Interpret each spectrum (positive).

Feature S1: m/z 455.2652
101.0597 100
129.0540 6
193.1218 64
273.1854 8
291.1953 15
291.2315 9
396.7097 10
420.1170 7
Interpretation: Candidate ion formulas, none certain: C24H39O8+ (84% of fragment height). By mass alone: 129.0540 C6H9O3+, 101.0597 C5H9O2+. Eluted at 330 s.

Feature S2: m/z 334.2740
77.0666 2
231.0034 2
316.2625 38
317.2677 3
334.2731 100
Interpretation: Ion C21H36NO2+, likely [M+H]+ of C21H35NO2; structure open. Eluted at 309 s.
Structure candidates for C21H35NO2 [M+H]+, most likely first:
- Preubetain H, CC(O)CCCCCCCC1CC(O)C(Cc2ccccc2)N1C, p=0.09
- Preubetain I, CCC(O)CCCCCCC1CC(O)C(Cc2ccccc2)N1C, p=0.04
- Preubetain K, CCCC(O)CCCCCC1CC(O)C(Cc2ccccc2)N1C, p=0.03
- something else, p=0.84
Peaks:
- 316.2625 C21H34NO+ loss of H2O
- 334.2731 precursor

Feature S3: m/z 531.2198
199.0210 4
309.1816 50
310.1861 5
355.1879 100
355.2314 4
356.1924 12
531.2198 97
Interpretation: Ion C26H36NaO10+, likely [M+Na]+ of C26H36O10; structure open. Eluted at 313 s.
Peaks:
- 309.1816 C19H26NaO2+
- 355.1879 C20H28NaO4+ loss of C6H8O6
- 531.2198 precursor

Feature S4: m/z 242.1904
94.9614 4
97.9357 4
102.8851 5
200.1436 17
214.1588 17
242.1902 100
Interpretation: Ion C17H24N+, likely [M+H]+ of C17H23N; structure open. Eluted at 348 s.
Structure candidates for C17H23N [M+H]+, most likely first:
- C=CCC1NC2(CCCCC2)Cc2ccccc21, p=0.06
- CC=CC(=CCCC)c1cnc(C=CC)c(C)c1, p=0.04
- something else, p=0.90
Peaks:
- 200.1436 C14H18N+ loss of C3H6
- 214.1588 C15H20N+ loss of C2H4
- 242.1902 precursor

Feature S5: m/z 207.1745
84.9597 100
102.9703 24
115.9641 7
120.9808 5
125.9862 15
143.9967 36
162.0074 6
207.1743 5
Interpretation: Tentative composition C14H23O+. This ion alone may not settle the call. Much of the strong signal is not assigned to this ion. Eluted at 332 s.

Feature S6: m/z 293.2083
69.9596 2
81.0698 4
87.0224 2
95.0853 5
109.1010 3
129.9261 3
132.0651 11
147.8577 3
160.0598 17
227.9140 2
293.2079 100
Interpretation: Tentative composition C16H30NaO3+. This ion alone may not settle the call. Eluted at 387 s.

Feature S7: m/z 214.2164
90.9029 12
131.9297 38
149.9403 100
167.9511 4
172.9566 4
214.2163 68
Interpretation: Likely inorganic or metal-containing ion. Eluted at 373 s.

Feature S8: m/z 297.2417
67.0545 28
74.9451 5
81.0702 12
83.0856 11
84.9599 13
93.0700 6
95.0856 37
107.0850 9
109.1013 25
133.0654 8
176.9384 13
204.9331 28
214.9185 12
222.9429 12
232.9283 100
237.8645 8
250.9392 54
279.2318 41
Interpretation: Ion formula C18H33O3+; adduct and structure open. Much of the strong signal is not assigned to this ion. Eluted at 335 s.

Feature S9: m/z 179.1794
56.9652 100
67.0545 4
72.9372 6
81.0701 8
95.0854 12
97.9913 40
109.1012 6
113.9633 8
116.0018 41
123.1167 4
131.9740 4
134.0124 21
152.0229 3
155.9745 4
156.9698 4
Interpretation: Ion formula C13H23+; adduct and structure open. Much of the strong signal is not assigned to this ion. Eluted at 331 s.

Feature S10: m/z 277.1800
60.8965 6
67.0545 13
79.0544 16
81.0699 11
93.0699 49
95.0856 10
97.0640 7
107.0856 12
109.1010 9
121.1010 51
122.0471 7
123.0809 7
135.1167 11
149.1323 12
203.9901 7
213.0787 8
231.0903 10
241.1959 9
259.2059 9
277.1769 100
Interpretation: Candidate ion formulas, none certain: C17H25O3+ (62% of fragment height). Under C17H25O3+: main product ions: 149.1323 C11H17+, 135.1167 C10H15+, 123.0809 C8H11O+, 121.1010 C9H13+, 109.1010 C8H13+, 107.0856 C8H11+, 97.0640 C6H9O+, 95.0856 C7H11+, 93.0699 C7H9+, 81.0699 C6H9+, 79.0544 C6H7+, 67.0545 C5H7+. Eluted at 314 s.

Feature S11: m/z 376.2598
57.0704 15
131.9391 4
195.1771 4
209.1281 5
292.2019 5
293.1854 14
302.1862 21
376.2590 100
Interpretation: [M+H]+ of C21H33N3O3, probably CC(C)(C)C(=O)Nc1cc(NC(=O)C(C)(C)C)cc(NC(=O)C(C)(C)C)c1. Eluted at 321 s.
Structure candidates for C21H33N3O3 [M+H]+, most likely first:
- CC(C)(C)C(=O)Nc1cc(NC(=O)C(C)(C)C)cc(NC(=O)C(C)(C)C)c1, p=0.74
- something else, p=0.26
Peaks:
- 57.0704 C4H9+ (*C(C)(C)C)
- 209.1281 C11H17N2O2+ loss of C10H17NO
- 292.2019 C16H26N3O2+ (*Nc1cc(NC(=O)C(C)(C)C)cc(NC(=O)C(C)(C)C)c1)
- 293.1854 C16H25N2O3+ loss of C5H9N
- 302.1862 C17H24N3O2+ loss of C4H10O
- 376.2590 precursor

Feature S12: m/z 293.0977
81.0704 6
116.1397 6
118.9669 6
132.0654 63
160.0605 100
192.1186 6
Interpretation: [M+H]+ of C10H16N2O8, probably EDTA, O=C(O)CN(CCN(CC(=O)O)CC(=O)O)CC(=O)O. Class: Carboxylic acids and derivatives. Eluted at 322 s.
Structure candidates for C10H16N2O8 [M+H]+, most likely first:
- EDTA, O=C(O)CN(CCN(CC(=O)O)CC(=O)O)CC(=O)O, p=0.74
- something else, p=0.26
Peaks:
- 81.0704 C6H9+
- 132.0654 C5H10NO3+ loss of C5H7NO5
- 160.0605 C6H10NO4+ (*CCN(CC(=O)O)CC(=O)O)

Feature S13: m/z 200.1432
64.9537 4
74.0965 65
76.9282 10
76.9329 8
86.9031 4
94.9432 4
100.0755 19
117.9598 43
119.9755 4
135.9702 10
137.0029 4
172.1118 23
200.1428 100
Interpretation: Ion formula C14H18N+; adduct and structure open. A better scan would help confirm this. Eluted at 338 s.

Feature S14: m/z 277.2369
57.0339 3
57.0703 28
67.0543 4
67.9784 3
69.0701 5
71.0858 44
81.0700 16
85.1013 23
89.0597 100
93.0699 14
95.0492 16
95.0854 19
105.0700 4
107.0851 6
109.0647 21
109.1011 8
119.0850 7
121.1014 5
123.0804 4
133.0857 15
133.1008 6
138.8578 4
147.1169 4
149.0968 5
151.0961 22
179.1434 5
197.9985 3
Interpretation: Tentatively 2-[2-(2-nonoxyethoxy)ethoxy]ethanol, CCCCCCCCCOCCOCCOCCO (C15H32O4, [M+H]+). Class: Organooxygen compounds. Eluted at 352 s.
Structure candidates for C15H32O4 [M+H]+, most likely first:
- 2-[2-(2-nonoxyethoxy)ethoxy]ethanol, CCCCCCCCCOCCOCCOCCO, p=0.64
- something else, p=0.36
Peaks:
- 57.0703 C4H9+
- 67.0543 C5H7+
- 69.0701 C5H9+
- 71.0858 C5H11+
- 81.0700 C6H9+ loss of C9H24O4
- 85.1013 C6H13+ loss of C9H20O4
- 93.0699 C7H9+ loss of C8H24O4
- 95.0492 C6H7O+ loss of C9H26O3
- 95.0854 C7H11+ loss of C8H22O4
- 107.0851 C8H11+ loss of C7H22O4
- 109.0647 C7H9O+ loss of C8H24O3
- 109.1011 C8H13+ loss of C7H20O4
- 119.0850 C9H11+ loss of C6H22O4
- 121.1014 C9H13+ loss of C6H20O4
- 123.0804 C8H11O+ loss of C7H22O3
- 133.1008 C10H13+ loss of C5H20O4
- 147.1169 C11H15+ loss of C4H18O4
- 151.0961 C6H15O4+ loss of C9H18
- 179.1434 C12H19O+ loss of C3H14O3

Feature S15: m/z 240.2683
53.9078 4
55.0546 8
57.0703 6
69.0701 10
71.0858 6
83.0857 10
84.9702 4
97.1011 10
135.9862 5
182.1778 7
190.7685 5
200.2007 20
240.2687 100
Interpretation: Ion formula C16H34N+; adduct and structure open. Eluted at 425 s.
Peaks:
- 55.0546 C4H7+ loss of C12H27N
- 57.0703 C4H9+ loss of C12H25N
- 69.0701 C5H9+ loss of C11H25N
- 71.0858 C5H11+ loss of C11H23N
- 83.0857 C6H11+ loss of C10H23N
- 97.1011 C7H13+ loss of C9H21N
- 240.2687 precursor

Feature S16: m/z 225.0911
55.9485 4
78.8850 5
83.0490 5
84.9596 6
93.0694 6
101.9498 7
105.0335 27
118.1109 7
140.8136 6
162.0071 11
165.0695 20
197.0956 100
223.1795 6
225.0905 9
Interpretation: Tentatively methyl 2-hydroxy-2,2-diphenylacetate, COC(=O)C(O)(c1ccccc1)c1ccccc1 (C15H14O3, [M+H-H2O]+). Eluted at 338 s.
Structure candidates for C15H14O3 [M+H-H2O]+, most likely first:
- methyl 2-hydroxy-2,2-diphenylacetate, COC(=O)C(O)(c1ccccc1)c1ccccc1, p=0.66
- something else, p=0.34
Peaks:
- 83.0490 C5H7O+ loss of C10H6O
- 93.0694 C7H9+ loss of C8H4O2
- 105.0335 C7H5O+ loss of C8H8O
- 165.0695 C13H9+ loss of C2H4O2
- 197.0956 C14H13O+ loss of CO
- 225.0905 precursor

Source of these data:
Sample origin: Homo sapiens
MS platform: Q Exactive
Sampling clock time: 5:20
Clinical group: sleep deprivation
Time: Visit1
Material: blood plasma
Method: C18 positive mode Q Exactive
Extract: methanol-water (4:1)
Data set: ONR Primary - Human-Plasma
Keywords: GNPS, metabolomics, sleep, humans
